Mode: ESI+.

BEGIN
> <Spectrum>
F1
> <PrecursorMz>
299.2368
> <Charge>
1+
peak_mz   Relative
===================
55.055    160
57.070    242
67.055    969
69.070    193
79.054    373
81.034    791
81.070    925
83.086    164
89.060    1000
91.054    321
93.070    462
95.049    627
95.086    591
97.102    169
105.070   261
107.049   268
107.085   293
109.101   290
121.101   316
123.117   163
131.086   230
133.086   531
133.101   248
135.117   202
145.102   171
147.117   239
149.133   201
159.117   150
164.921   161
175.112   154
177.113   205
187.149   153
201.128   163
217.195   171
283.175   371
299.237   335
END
Ion formula C21H31O+; adduct and structure open. (p = 0.99). RT 5.3 min.
Fragment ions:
- m/z 55.055 C4H7+
- m/z 57.070 C4H9+
- m/z 67.055 C5H7+
- m/z 69.070 C5H9+
- m/z 79.054 C6H7+
- m/z 81.034 C5H5O+
- m/z 81.070 C6H9+
- m/z 83.086 C6H11+
- m/z 91.054 C7H7+
- m/z 93.070 C7H9+
- m/z 95.049 C6H7O+
- m/z 95.086 C7H11+
- m/z 97.102 C7H13+
- m/z 105.070 C8H9+
- m/z 107.049 C7H7O+
- m/z 107.085 C8H11+
- m/z 109.101 C8H13+
- m/z 121.101 C9H13+
- m/z 123.117 C9H15+
- m/z 131.086 C10H11+
- m/z 133.101 C10H13+
- m/z 135.117 C10H15+
- m/z 145.102 C11H13+
- m/z 147.117 C11H15+
- m/z 149.133 C11H17+
- m/z 159.117 C12H15+
- m/z 175.112 C12H15O+
- m/z 187.149 C14H19+
- m/z 201.128 C14H17O+ (C7H14 lost)
- m/z 217.195 C16H25+ (C5H6O lost)
- m/z 299.237 precursor

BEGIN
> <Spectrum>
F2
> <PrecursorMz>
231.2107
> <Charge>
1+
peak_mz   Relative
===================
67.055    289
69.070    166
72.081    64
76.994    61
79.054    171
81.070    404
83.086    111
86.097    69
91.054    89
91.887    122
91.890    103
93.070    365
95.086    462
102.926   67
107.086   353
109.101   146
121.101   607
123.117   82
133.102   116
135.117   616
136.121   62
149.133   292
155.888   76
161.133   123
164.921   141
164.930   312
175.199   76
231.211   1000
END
Small ions: 161.133 C12H17+, 149.133 C11H17+, 135.117 C10H15+, 133.102 C10H13+, 123.117 C9H15+, 121.101 C9H13+, 109.101 C8H13+, 107.086 C8H11+, 95.086 C7H11+, 93.070 C7H9+, 91.054 C7H7+, 83.086 C6H11+, 81.070 C6H9+, 79.054 C6H7+, 69.070 C5H9+, 67.055 C5H7+. RT 5.4 min.

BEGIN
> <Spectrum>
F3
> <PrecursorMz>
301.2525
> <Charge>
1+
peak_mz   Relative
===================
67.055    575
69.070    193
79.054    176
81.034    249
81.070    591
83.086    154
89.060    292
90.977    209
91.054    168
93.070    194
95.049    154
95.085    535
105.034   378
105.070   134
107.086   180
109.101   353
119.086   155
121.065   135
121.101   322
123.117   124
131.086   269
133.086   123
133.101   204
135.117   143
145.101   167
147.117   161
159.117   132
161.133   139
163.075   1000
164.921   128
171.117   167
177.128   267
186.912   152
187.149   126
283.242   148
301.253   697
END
Ion formula C21H33O+; adduct and structure open. (p = 0.99). RT 5.4 min.
Fragment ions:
- m/z 67.055 C5H7+
- m/z 69.070 C5H9+
- m/z 79.054 C6H7+
- m/z 81.034 C5H5O+
- m/z 81.070 C6H9+
- m/z 83.086 C6H11+
- m/z 91.054 C7H7+
- m/z 93.070 C7H9+
- m/z 95.049 C6H7O+
- m/z 95.085 C7H11+
- m/z 105.034 C7H5O+
- m/z 105.070 C8H9+
- m/z 107.086 C8H11+
- m/z 109.101 C8H13+
- m/z 119.086 C9H11+
- m/z 121.065 C8H9O+
- m/z 121.101 C9H13+
- m/z 123.117 C9H15+
- m/z 131.086 C10H11+
- m/z 133.101 C10H13+
- m/z 135.117 C10H15+
- m/z 145.101 C11H13+
- m/z 147.117 C11H15+
- m/z 159.117 C12H15+
- m/z 161.133 C12H17+
- m/z 171.117 C13H15+
- m/z 177.128 C12H17O+
- m/z 187.149 C14H19+
- m/z 283.242 C21H31+ (H2O lost)
- m/z 301.253 precursor

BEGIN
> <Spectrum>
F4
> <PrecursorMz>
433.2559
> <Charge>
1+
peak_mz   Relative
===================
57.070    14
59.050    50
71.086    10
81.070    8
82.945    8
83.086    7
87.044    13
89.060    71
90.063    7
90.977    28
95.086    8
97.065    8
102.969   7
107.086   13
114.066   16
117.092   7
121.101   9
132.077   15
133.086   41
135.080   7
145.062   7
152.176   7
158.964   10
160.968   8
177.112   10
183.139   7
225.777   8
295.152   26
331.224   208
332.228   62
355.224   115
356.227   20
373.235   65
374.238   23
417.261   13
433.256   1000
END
Best ion formula, uncertain: C23H38NaO6+. (p = 0.82). RT 5.4 min.
Fragment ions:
- m/z 57.070 C4H9+
- m/z 59.050 C3H7O+
- m/z 71.086 C5H11+
- m/z 87.044 C4H7O2+
- m/z 97.065 C6H9O+
- m/z 107.086 C8H11+
- m/z 121.101 C9H13+
- m/z 295.152 C14H24NaO5+
- m/z 331.224 C19H32NaO3+
- m/z 355.224 C21H32NaO3+ (C2H6O3 lost)
- m/z 373.235 C21H34NaO4+ (C2H4O2 lost)
- m/z 433.256 precursor

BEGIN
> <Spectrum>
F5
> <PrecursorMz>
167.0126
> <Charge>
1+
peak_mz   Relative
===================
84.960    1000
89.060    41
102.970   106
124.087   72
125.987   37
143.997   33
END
Reads as inorganic or metal-containing ion. (p = 0.80). RT 5.4 min.

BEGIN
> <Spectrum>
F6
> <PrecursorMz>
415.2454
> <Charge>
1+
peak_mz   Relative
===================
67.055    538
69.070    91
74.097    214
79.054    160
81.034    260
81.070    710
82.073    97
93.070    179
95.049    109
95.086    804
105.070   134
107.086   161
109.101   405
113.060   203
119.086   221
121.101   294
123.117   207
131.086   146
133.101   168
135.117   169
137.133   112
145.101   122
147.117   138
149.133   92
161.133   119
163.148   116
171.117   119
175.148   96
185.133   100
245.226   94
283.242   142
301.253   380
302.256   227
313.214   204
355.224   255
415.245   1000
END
Neutral losses: C2H4O2 to 355.224. Small ions: 171.117 C13H15+, 163.148 C12H19+, 161.133 C12H17+, 149.133 C11H17+, 147.117 C11H15+, 145.101 C11H13+, 137.133 C10H17+, 135.117 C10H15+, 133.101 C10H13+, 131.086 C10H11+, 123.117 C9H15+, 121.101 C9H13+, 119.086 C9H11+, 113.060 C6H9O2+, 109.101 C8H13+, 107.086 C8H11+, 105.070 C8H9+, 95.086 C7H11+, 95.049 C6H7O+, 93.070 C7H9+, 81.070 C6H9+, 81.034 C5H5O+, 79.054 C6H7+, 74.097 C4H12N+, 69.070 C5H9+, 67.055 C5H7+. RT 5.5 min.

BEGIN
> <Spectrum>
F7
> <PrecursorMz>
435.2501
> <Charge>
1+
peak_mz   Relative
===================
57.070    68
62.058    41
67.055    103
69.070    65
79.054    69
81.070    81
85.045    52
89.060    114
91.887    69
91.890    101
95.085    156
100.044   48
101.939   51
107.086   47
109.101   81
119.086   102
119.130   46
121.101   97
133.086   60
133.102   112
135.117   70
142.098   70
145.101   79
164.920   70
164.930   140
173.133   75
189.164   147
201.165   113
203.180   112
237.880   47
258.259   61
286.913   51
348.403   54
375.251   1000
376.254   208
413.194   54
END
Best ion formula, uncertain: C23H40KO5+. This ion alone may not settle the call. RT 5.5 min.

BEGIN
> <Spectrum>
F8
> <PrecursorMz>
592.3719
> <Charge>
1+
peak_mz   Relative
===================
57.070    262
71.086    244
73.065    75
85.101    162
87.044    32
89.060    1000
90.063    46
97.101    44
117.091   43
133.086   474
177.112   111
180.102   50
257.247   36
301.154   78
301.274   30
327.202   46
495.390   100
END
Tentatively CCCCCCCCCCCCOCCOCCOCCOCCOCCOCCOCCOS(=O)(=O)O or a related isomer (C26H54O11S, [M+NH4]+). (p = 0.63). RT 5.7 min.
Possible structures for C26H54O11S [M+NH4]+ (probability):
- CCCCCCCCCCCCOCCOCCOCCOCCOCCOCCOCCOS(=O)(=O)O 0.63
- none of these 0.37
Fragment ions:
- m/z 57.070 C4H9+
- m/z 71.086 C5H11+
- m/z 73.065 C4H9O+
- m/z 85.101 C6H13+
- m/z 89.060 C4H9O2+
- m/z 97.101 C7H13+
- m/z 117.091 C6H13O2+
- m/z 133.086 C6H13O3+
- m/z 177.112 C8H17O4+
- m/z 180.102 C10H14NO2+
- m/z 327.202 C14H31O8+
- m/z 495.390 C26H55O8+ (H3NO3S lost)

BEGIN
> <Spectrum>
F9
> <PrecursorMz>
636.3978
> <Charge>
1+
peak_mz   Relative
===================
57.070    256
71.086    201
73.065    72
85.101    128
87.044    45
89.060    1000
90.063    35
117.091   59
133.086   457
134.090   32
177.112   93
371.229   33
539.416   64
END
Likely formula C28H58O12S ([M+NH4]+, ion C28H62NO12S+). (p = 0.82). RT 5.8 min.
Possible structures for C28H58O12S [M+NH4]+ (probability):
- CCCCCCCCCCCCOCCOCCOCCOCCOCCOCCOCCOCCOS(=O)(=O)O 0.50
- none of these 0.50
Fragment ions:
- m/z 57.070 C4H9+
- m/z 71.086 C5H11+
- m/z 73.065 C4H9O+
- m/z 85.101 C6H13+
- m/z 87.044 C4H7O2+
- m/z 89.060 C4H9O2+
- m/z 117.091 C6H13O2+
- m/z 133.086 C6H13O3+
- m/z 177.112 C8H17O4+
- m/z 539.416 C28H59O9+ (H3NO3S lost)

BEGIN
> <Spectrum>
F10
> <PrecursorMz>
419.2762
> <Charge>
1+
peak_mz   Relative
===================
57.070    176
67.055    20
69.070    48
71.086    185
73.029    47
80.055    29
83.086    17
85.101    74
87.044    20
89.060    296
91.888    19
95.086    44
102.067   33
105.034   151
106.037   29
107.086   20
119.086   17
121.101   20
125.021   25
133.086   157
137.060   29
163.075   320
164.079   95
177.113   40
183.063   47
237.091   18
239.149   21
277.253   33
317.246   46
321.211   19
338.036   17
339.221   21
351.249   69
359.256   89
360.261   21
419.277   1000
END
Likely formula C23H40O5 ([M+Na]+, ion C23H40NaO5+). This ion alone may not settle the call. (p = 0.80). RT 5.9 min.
Fragment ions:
- m/z 57.070 C4H9+
- m/z 67.055 C5H7+
- m/z 69.070 C5H9+
- m/z 71.086 C5H11+
- m/z 73.029 C3H5O2+
- m/z 83.086 C6H11+
- m/z 85.101 C6H13+
- m/z 87.044 C4H7O2+
- m/z 95.086 C7H11+
- m/z 105.034 C7H5O+
- m/z 107.086 C8H11+
- m/z 119.086 C9H11+
- m/z 121.101 C9H13+
- m/z 125.021 C4H6NaO3+
- m/z 137.060 C8H9O2+
- m/z 163.075 C10H11O2+
- m/z 183.063 C7H12NaO4+
- m/z 277.253 C19H33O+
- m/z 317.246 C19H34NaO2+
- m/z 359.256 C21H36NaO3+ (C2H4O2 lost)
- m/z 419.277 precursor

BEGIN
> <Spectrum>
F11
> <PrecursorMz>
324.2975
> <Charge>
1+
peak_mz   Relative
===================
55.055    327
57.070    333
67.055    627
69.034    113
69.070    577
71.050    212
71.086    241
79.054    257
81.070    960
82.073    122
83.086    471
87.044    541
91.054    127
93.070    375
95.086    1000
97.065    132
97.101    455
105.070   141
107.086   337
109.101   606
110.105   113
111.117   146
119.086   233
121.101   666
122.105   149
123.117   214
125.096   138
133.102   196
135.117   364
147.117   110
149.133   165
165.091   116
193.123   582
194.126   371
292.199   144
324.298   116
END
Small ions: 123.117 C9H15+, 121.101 C9H13+, 119.086 C9H11+, 111.117 C8H15+, 109.101 C8H13+, 107.086 C8H11+, 105.070 C8H9+, 97.101 C7H13+, 97.065 C6H9O+, 95.086 C7H11+, 93.070 C7H9+, 91.054 C7H7+, 87.044 C4H7O2+, 83.086 C6H11+, 81.070 C6H9+, 79.054 C6H7+, 71.086 C5H11+, 71.050 C4H7O+, 69.070 C5H9+, 69.034 C4H5O+, 67.055 C5H7+, 57.070 C4H9+, 55.055 C4H7+. RT 6.1 min.

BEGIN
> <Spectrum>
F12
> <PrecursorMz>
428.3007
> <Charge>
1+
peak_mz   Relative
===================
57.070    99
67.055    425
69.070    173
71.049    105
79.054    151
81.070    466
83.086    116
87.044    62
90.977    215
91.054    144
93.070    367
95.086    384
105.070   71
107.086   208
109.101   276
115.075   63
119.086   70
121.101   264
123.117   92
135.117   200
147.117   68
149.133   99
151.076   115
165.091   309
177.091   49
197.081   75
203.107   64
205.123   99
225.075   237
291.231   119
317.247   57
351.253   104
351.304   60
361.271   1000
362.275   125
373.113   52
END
Likely formula C23H38O6 ([M+NH4]+, ion C23H42NO6+). Likely class: Fatty Acyls. (p = 0.96). RT 6.4 min.
Fragment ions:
- m/z 57.070 C4H9+
- m/z 67.055 C5H7+
- m/z 69.070 C5H9+
- m/z 71.049 C4H7O+
- m/z 79.054 C6H7+
- m/z 81.070 C6H9+
- m/z 83.086 C6H11+
- m/z 87.044 C4H7O2+
- m/z 91.054 C7H7+
- m/z 93.070 C7H9+
- m/z 95.086 C7H11+
- m/z 105.070 C8H9+
- m/z 107.086 C8H11+
- m/z 109.101 C8H13+
- m/z 115.075 C6H11O2+
- m/z 119.086 C9H11+
- m/z 121.101 C9H13+
- m/z 123.117 C9H15+
- m/z 135.117 C10H15+
- m/z 147.117 C11H15+
- m/z 149.133 C11H17+
- m/z 151.076 C9H11O2+
- m/z 165.091 C10H13O2+
- m/z 177.091 C11H13O2+
- m/z 197.081 C10H13O4+
- m/z 203.107 C13H15O2+
- m/z 205.123 C13H17O2+
- m/z 225.075 C11H13O5+
- m/z 291.231 C19H31O2+
- m/z 317.247 C21H33O2+
- m/z 351.253 C21H35O4+ (C2H7NO2 lost)

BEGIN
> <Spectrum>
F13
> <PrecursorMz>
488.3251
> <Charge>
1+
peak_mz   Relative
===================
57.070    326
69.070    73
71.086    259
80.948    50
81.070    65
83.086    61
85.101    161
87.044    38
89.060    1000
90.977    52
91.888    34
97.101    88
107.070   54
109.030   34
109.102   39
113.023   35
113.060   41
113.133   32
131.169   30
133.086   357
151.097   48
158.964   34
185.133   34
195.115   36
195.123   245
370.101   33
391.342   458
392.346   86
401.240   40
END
Tentatively CCCCCCCCCCCCCCOCCOCCOCCOCCOS(=O)(=O)O or a related isomer (C22H46O8S, [M+NH4]+). (p = 0.62). RT 6.6 min.
Possible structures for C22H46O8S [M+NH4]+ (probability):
- CCCCCCCCCCCCCCOCCOCCOCCOCCOS(=O)(=O)O 0.62
- none of these 0.38
Fragment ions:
- m/z 57.070 C4H9+
- m/z 69.070 C5H9+
- m/z 71.086 C5H11+
- m/z 81.070 C6H9+
- m/z 83.086 C6H11+
- m/z 85.101 C6H13+
- m/z 89.060 C4H9O2+
- m/z 97.101 C7H13+
- m/z 107.070 C4H11O3+
- m/z 113.060 C6H9O2+
- m/z 133.086 C6H13O3+
- m/z 151.097 C6H15O4+
- m/z 195.123 C8H19O5+
- m/z 391.342 C22H47O5+ (H3NO3S lost)

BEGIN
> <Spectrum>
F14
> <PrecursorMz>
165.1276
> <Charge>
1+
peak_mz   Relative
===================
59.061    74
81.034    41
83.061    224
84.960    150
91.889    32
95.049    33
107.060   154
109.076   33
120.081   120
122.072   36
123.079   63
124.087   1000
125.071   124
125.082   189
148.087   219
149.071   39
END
Small ions: 124.087 C6H10N3+, 120.081 C8H10N+, 107.060 C6H7N2+. RT 6.6 min.

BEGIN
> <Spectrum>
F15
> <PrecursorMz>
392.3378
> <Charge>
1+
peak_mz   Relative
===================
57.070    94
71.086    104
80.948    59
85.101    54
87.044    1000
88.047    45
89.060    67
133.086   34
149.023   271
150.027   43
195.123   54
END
Tentatively 2-[2-(2-tridecoxyethoxy)ethoxy]ethyl acetate, CCCCCCCCCCCCCOCCOCCOCCOC(C)=O or a related isomer (C21H42O5, [M+NH4]+). (p = 0.63). RT 6.9 min.
Possible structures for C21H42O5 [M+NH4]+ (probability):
- 2-[2-(2-tridecoxyethoxy)ethoxy]ethyl acetate, CCCCCCCCCCCCCOCCOCCOCCOC(C)=O 0.63
- none of these 0.37
Fragment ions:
- m/z 57.070 C4H9+
- m/z 71.086 C5H11+
- m/z 85.101 C6H13+
- m/z 87.044 C4H7O2+
- m/z 195.123 C8H19O5+

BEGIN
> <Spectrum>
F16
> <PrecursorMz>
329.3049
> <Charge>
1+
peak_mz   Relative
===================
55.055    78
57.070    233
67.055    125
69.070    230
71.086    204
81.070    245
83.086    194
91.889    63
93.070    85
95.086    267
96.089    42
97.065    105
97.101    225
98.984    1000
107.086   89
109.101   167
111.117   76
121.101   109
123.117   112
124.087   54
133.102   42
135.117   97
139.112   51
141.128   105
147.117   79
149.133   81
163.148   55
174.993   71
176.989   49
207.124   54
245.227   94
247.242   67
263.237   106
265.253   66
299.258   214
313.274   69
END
Likely formula C20H40O3 ([M+H]+, ion C20H41O3+). (p = 0.75). RT 7.0 min.
Fragment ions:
- m/z 55.055 C4H7+
- m/z 57.070 C4H9+
- m/z 67.055 C5H7+
- m/z 69.070 C5H9+
- m/z 71.086 C5H11+
- m/z 81.070 C6H9+
- m/z 83.086 C6H11+
- m/z 93.070 C7H9+
- m/z 95.086 C7H11+
- m/z 97.065 C6H9O+
- m/z 97.101 C7H13+
- m/z 107.086 C8H11+
- m/z 109.101 C8H13+
- m/z 111.117 C8H15+
- m/z 121.101 C9H13+
- m/z 123.117 C9H15+
- m/z 133.102 C10H13+
- m/z 135.117 C10H15+
- m/z 139.112 C9H15O+
- m/z 141.128 C9H17O+
- m/z 147.117 C11H15+
- m/z 149.133 C11H17+
- m/z 163.148 C12H19+
- m/z 245.227 C18H29+ (C2H12O3 lost)
- m/z 247.242 C18H31+ (C2H10O3 lost)
- m/z 263.237 C18H31O+ (C2H10O2 lost)
- m/z 265.253 C18H33O+ (C2H8O2 lost)
- m/z 299.258 C18H35O3+ (C2H6 lost)
- m/z 313.274 C19H37O3+ (CH4 lost)

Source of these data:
Sample origin: Homo sapiens
Acquired on: Q Exactive
Study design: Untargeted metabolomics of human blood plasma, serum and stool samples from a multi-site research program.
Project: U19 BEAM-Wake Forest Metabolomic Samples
